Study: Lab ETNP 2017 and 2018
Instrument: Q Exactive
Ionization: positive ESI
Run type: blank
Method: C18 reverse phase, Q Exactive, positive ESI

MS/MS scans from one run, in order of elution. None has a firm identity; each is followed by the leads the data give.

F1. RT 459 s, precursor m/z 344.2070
MZ: 109.1012; h: 6; id: C8H13+
MZ: 137.0963; h: 14; id: C9H13O+
MZ: 165.0911; h: 100; id: C10H13O2+ (loss of C7H17NO4)
MZ: 179.1069; h: 16; id: C11H15O2+ (loss of C6H15NO4)
MZ: 207.1017; h: 71
MZ: 211.0975; h: 5; id: C11H15O4+ (loss of C6H15NO2)
MZ: 225.1125; h: 17; id: C12H17O4+ (loss of C5H13NO2)
MZ: 309.1702; h: 23; id: C17H25O5+ (loss of H2O + NH3)
ID: [M+NH4]+ of C17H26O6; a weak lead is CC(=O)OC1C=C(CO)C(=O)C(OC(=O)CC(C)C)C1C(C)C or something close to it. Estimated probability 0.56.
Chance of each structure for C17H26O6 [M+NH4]+: CC(=O)OC1C=C(CO)C(=O)C(OC(=O)CC(C)C)C1C(C)C: 0.11; CCC(C)C(=O)OC1C=C(CO)C(=O)C(OC(C)=O)C1C(C)C: 0.06; not listed: 0.83

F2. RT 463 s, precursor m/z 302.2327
MZ: 81.0701; h: 24; id: C6H9+
MZ: 83.0857; h: 28; id: C6H11+
MZ: 93.0701; h: 10; id: C7H9+
MZ: 95.0856; h: 62; id: C7H11+
MZ: 97.1013; h: 24; id: C7H13+
MZ: 107.0857; h: 13; id: C8H11+ (loss of C8H21NO4)
MZ: 109.1013; h: 44; id: C8H13+ (loss of C8H19NO4)
MZ: 111.0809; h: 12; id: C7H11O+ (loss of C9H21NO3)
MZ: 119.0855; h: 10; id: C9H11+ (loss of C7H21NO4)
MZ: 133.1010; h: 18; id: C10H13+ (loss of C6H19NO4)
MZ: 137.0962; h: 9; id: C9H13O+ (loss of C7H19NO3)
MZ: 151.1483; h: 10; id: C11H19+ (loss of C5H13NO4)
MZ: 175.1483; h: 68; id: C13H19+ (loss of C3H13NO4)
MZ: 193.1587; h: 40; id: C13H21O+ (loss of C3H11NO3)
MZ: 195.1747; h: 9; id: C13H23O+ (loss of C3H9NO3)
MZ: 210.1854; h: 75; id: C13H24NO+ (loss of C3H8O3)
MZ: 211.1696; h: 18; id: C13H23O2+ (loss of C3H9NO2)
MZ: 212.2007; h: 12; id: C13H26NO+ (loss of C3H6O3)
MZ: 228.1961; h: 88; id: C13H26NO2+ (loss of C3H6O2)
MZ: 261.1097; h: 100
MZ: 285.2062; h: 43; id: C16H29O4+ (loss of NH3)
MZ: 302.2331; h: 17; id: precursor
ID: The ion is C16H32NO4+. Estimated probability 0.93.

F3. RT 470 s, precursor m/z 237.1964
MZ: 105.0337; h: 36; id: C7H5O+ (loss of C7H20N2)
MZ: 119.0493; h: 37; id: C8H7O+ (loss of C6H18N2)
MZ: 163.0756; h: 20
MZ: 192.1385; h: 100; id: C12H18NO+ (loss of C2H7N)
ID: Tentative composition C14H25N2O+. This ion alone may not settle the call. Estimated probability 0.58.

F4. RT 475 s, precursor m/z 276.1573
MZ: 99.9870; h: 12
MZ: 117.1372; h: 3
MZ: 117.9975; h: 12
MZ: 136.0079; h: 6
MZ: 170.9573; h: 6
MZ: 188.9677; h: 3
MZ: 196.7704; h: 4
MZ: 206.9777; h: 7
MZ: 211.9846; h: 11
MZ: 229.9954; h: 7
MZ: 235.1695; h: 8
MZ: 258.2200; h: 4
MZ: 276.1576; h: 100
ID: The ion is C14H23NNaO3+. This ion alone may not settle the call.

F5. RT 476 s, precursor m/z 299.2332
MZ: 81.0702; h: 10; id: C6H9+
MZ: 83.0854; h: 7; id: C6H11+
MZ: 91.0545; h: 6; id: C7H7+
MZ: 93.0706; h: 6; id: C7H9+
MZ: 95.0855; h: 10; id: C7H11+
MZ: 107.0858; h: 8; id: C8H11+ (loss of C8H20N2O3)
MZ: 109.1015; h: 8; id: C8H13+ (loss of C8H18N2O3)
MZ: 111.0809; h: 11; id: C7H11O+ (loss of C9H20N2O2)
MZ: 116.0345; h: 22; id: C4H6NO3+ (loss of C12H25N)
MZ: 121.1010; h: 9; id: C9H13+ (loss of C7H18N2O3)
MZ: 123.0803; h: 9; id: C8H11O+ (loss of C8H20N2O2)
MZ: 131.0857; h: 6; id: C10H11+ (loss of C6H20N2O3)
MZ: 133.1024; h: 5
MZ: 137.0963; h: 6; id: C9H13O+ (loss of C7H18N2O2)
MZ: 142.1688; h: 5
MZ: 145.1011; h: 7; id: C11H13+ (loss of C5H18N2O3)
MZ: 198.1132; h: 27; id: C10H16NO3+ (loss of C6H15N)
MZ: 254.1754; h: 100; id: C14H24NO3+ (loss of C2H7N)
MZ: 281.1473; h: 6
ID: Tentative composition C16H31N2O3+. This ion alone may not settle the call. Estimated probability 0.87.

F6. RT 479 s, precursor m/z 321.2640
MZ: 81.0702; h: 7; id: C6H9+
MZ: 83.0856; h: 23; id: C6H11+
MZ: 87.0808; h: 5; id: C5H11O+
MZ: 89.0598; h: 80
MZ: 91.0546; h: 5; id: C7H7+
MZ: 95.0859; h: 6; id: C7H11+
MZ: 97.1013; h: 36; id: C7H13+
MZ: 101.0598; h: 20; id: C5H9O2+
MZ: 107.0702; h: 6; id: C4H11O3+
MZ: 111.1169; h: 7; id: C8H15+
MZ: 133.0862; h: 27
MZ: 149.0235; h: 100
MZ: 151.0968; h: 55; id: C6H15O4+ (loss of C11H22O)
MZ: 197.0124; h: 9
MZ: 199.0746; h: 5
MZ: 217.0502; h: 14
MZ: 235.0971; h: 30
MZ: 239.0950; h: 5
MZ: 257.1056; h: 30
MZ: 275.1170; h: 27
MZ: 280.0964; h: 6
MZ: 321.2599; h: 5; id: precursor
ID: Tentative composition C17H37O5+. Estimated probability 0.69.
Chance of each structure for C17H36O5 [M+H]+: 2-[2-[2-(2-nonoxyethoxy)ethoxy]ethoxy]ethanol, CCCCCCCCCOCCOCCOCCOCCO: 0.35; 11-[2-[2-(2-hydroxyethoxy)ethoxy]ethoxy]undecan-1-ol, OCCCCCCCCCCCOCCOCCOCCO: 0.07; not listed: 0.58

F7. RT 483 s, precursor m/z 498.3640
MZ: 97.0649; h: 17; id: C6H9O+
MZ: 101.0961; h: 5; id: C6H13O+
MZ: 115.0755; h: 100; id: C6H11O2+
MZ: 117.0911; h: 82; id: C6H13O2+
MZ: 173.1171; h: 6; id: C9H17O3+
MZ: 175.1332; h: 34; id: C9H19O3+
MZ: 231.0923; h: 31
MZ: 233.1750; h: 12; id: C12H25O4+
MZ: 249.1023; h: 48
ID: Ion C24H52NO9+, likely [M+NH4]+ of C24H48O9; structure open. Estimated probability 0.89.

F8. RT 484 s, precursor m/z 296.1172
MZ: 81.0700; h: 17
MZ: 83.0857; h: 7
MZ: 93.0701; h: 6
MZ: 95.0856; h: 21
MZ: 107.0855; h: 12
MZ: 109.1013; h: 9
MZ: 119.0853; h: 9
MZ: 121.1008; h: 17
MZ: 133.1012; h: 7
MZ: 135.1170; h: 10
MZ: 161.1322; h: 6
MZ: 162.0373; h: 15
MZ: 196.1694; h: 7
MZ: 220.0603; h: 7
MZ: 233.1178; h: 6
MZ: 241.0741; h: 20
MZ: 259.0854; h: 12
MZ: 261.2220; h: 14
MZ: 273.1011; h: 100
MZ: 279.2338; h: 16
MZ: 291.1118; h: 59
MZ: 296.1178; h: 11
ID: Small ions: 161.1322 C12H17+, 135.1170 C10H15+, 133.1012 C10H13+, 121.1008 C9H13+, 119.0853 C9H11+, 109.1013 C8H13+, 107.0855 C8H11+, 95.0856 C7H11+, 93.0701 C7H9+, 83.0857 C6H11+, 81.0700 C6H9+. No confident formula. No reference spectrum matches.
